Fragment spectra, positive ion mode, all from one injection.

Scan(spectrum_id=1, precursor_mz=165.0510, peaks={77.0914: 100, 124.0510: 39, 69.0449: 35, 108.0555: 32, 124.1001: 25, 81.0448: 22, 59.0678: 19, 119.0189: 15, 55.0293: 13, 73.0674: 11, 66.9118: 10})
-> Unassigned. The spectrum may be mixed. Observed at 15.6 min. Collision energy 53.

Scan(spectrum_id=2, precursor_mz=171.1491, charge="1+", peaks={72.0446: (100, "C3H6NO+ loss of C6H13N"), 89.0711: (78, "C3H9N2O+ loss of C6H10"), 171.1487: (70, "precursor"), 84.0443: (47, "C4H6NO+ loss of C5H13N"), 88.0393: 20, 56.0499: (17, "C3H6N+ loss of C6H13NO"), 71.0126: 16, 55.0545: (15, "C4H7+ loss of C5H12N2O"), 83.0862: (14, "C6H11+ loss of C3H8N2O")})
-> Tentatively 3-Cyclohexyl-1,1-dimethylurea, CN(C)C(=O)NC1CCCCC1 (C9H18N2O, [M+H]+). Observed at 15.7 min. Collision energy 53.
Candidates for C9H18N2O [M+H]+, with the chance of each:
  3-Cyclohexyl-1,1-dimethylurea, CN(C)C(=O)NC1CCCCC1 (58%)
  N,N,4,4,6-pentamethyl-5,6-dihydro-1,3-oxazin-2-amine, CC1CC(C)(C)N=C(N(C)C)O1 (10%)
  not listed (32%)

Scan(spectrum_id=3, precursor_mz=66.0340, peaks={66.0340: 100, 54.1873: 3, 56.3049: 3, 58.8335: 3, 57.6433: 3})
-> Best ion formula, uncertain: C4H4N+. Another ion of the same compound would help confirm this. Observed at 15.8 min. Collision energy 53.

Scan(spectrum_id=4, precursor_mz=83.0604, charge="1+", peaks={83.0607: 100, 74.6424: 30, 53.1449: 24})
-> Composition C4H7N2+; not identified further. This scan alone may not settle the call. Observed at 15.8 min. Collision energy 53.

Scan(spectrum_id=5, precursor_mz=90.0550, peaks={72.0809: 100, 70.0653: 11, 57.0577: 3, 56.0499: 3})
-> Composition C3H8NO2+; not identified further. Much of the strong signal is not assigned to this ion. The spectrum may be mixed. Observed at 15.8 min. Collision energy 53.

Scan(spectrum_id=6, precursor_mz=114.0662, charge="1+", peaks={114.0664: (100, "precursor"), 86.0714: (7, "C3H8N3+ loss of CO"), 104.0818: 3, 72.0445: (2, "C3H6NO+ loss of CH2N2")})
-> [M+H]+ of C4H7N3O, probably Creatinine, CN1CC(=O)NC1=N. Observed at 15.8 min. Collision energy 53.
Candidates, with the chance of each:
  Creatinine, CN1CC(=O)NC1=N as [M+H]+ (71%)
  Creatine, CN(CC(=O)O)C(=N)N as [M+H-H2O]+ (5%)
  not listed (24%)

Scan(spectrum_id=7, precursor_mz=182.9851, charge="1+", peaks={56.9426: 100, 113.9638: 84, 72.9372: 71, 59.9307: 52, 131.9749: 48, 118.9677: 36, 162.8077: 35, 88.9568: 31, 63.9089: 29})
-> Reads as inorganic or metal-containing ion. Observed at 15.7 min. Collision energy 53.

Scan(spectrum_id=8, precursor_mz=352.3205, charge="1+", peaks={352.3210: (100, "precursor"), 72.0809: (85, "C4H10N+"), 67.0546: (22, "C5H7+"), 90.0918: (22, "C4H12NO+"), 70.0655: (13, "C4H8N+"), 81.0700: (12, "C6H9+"), 95.0859: (9, "C7H11+"), 69.0705: (6, "C5H9+"), 55.0548: (6, "C4H7+"), 134.9740: 5, 92.0049: 5, 112.9939: 5, 140.8703: 5})
-> Tentatively 2-(dimethylamino)ethyl (9Z,12Z)-octadeca-9,12-dienoate, CCCCCC=CCC=CCCCCCCCC(=O)OCCN(C)C or a related isomer (C22H41NO2, [M+H]+). Observed at 15.7 min. Collision energy 53.
Candidates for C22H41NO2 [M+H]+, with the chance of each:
  2-(dimethylamino)ethyl (9Z,12Z)-octadeca-9,12-dienoate, CCCCCC=CCC=CCCCCCCCC(=O)OCCN(C)C (55%)
  N-(1-hydroxybutan-2-yl)octadeca-9,12-dienamide, CCCCCC=CCC=CCCCCCCCC(=O)NC(CC)CO (5%)
  not listed (40%)

Scan(spectrum_id=9, precursor_mz=79.0291, peaks={52.0186: (100, "C3H2N+ loss of HCN"), 79.0288: (10, "precursor"), 53.0024: 5, 60.9131: 5, 54.1333: 5})
-> Ion C4H3N2+, likely [M+H]+ of C4H2N2; structure open. Observed at 15.7 min. Collision energy 53.

Scan(spectrum_id=10, precursor_mz=90.0914, charge="1+", peaks={72.0810: (100, "C4H10N+ loss of H2O"), 90.0915: (57, "precursor"), 70.0654: 11, 57.0577: 3, 56.0499: 2})
-> [M+H]+ of C4H11NO, probably Dimethylethanolamine, CN(C)CCO. Observed at 15.8 min. Collision energy 53.
Candidates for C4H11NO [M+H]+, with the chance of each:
  Dimethylethanolamine, CN(C)CCO (77%)
  not listed (23%)

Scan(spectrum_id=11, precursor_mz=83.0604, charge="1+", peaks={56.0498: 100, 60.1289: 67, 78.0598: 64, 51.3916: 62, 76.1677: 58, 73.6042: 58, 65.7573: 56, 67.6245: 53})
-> Composition C4H7N2+; not identified further. This scan alone may not settle the call. Much of the strong signal is not assigned to this ion. Observed at 15.8 min. Collision energy 53.

Scan(spectrum_id=12, precursor_mz=132.1019, charge="1+", peaks={86.0965: (100, "C5H12N+ loss of CH2O2"), 132.1020: (5, "precursor"), 69.0699: (5, "C5H9+ loss of CH5NO2"), 90.0552: 4, 72.0809: 3})
-> Tentatively Leucine, CC(C)CC(N)C(=O)O or a related isomer (C6H13NO2, [M+H]+). Observed at 15.8 min. Collision energy 53.
Candidates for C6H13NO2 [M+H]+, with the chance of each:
  Leucine, CC(C)CC(N)C(=O)O (27%)
  Isoleucine, CCC(C)C(N)C(=O)O (10%)
  not listed (63%)

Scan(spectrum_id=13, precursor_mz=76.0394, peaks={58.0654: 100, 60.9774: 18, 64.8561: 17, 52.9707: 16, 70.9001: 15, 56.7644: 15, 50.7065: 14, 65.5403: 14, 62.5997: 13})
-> Best ion formula, uncertain: C2H6NO2+. Much of the strong signal is not assigned to this ion. Observed at 15.7 min. Collision energy 53.

Scan(spectrum_id=14, precursor_mz=268.1039, charge="1+", peaks={136.0619: (100, "C5H6N5+ protonated adenine"), 268.1037: (13, "precursor"), 119.0356: (13, "C5H3N4+ loss of C5H11NO4"), 92.0004: (11, "C4N2O+•"), 137.0461: (9, "C5H5N4O+ loss of C5H9NO3"), 92.0053: 8, 84.0203: 5, 77.1001: 5})
-> [M+H]+ of C10H13N5O4, probably Adenosine, Nc1ncnc2c1ncn2C1OC(CO)C(O)C1O. Observed at 15.8 min. Collision energy 53.
Candidates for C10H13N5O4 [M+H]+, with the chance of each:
  Adenosine, Nc1ncnc2c1ncn2C1OC(CO)C(O)C1O (83%)
  not listed (17%)

Scan(spectrum_id=15, precursor_mz=81.0448, peaks={54.0343: (100, "C3H4N+ loss of HCN"), 81.0449: (56, "precursor"), 53.9979: 32})
-> Ion C4H5N2+, likely [M+H]+ of C4H4N2; structure open. Observed at 15.8 min. Collision energy 53.
Candidates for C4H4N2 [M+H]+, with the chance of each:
  Pyrimidine, c1cncnc1 (29%)
  Pyridazine, c1ccnnc1 (7%)
  Pyrazine, c1cnccn1 (7%)
  not listed (57%)

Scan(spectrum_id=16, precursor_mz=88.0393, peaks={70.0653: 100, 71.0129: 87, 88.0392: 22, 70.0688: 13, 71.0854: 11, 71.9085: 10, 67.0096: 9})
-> Composition C3H6NO2+; not identified further. The spectrum may be mixed. Observed at 15.6 min. Collision energy 53.

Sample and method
Mass spectrometer: Thermo Q Exactive Orbitrap
Run type: blank
Data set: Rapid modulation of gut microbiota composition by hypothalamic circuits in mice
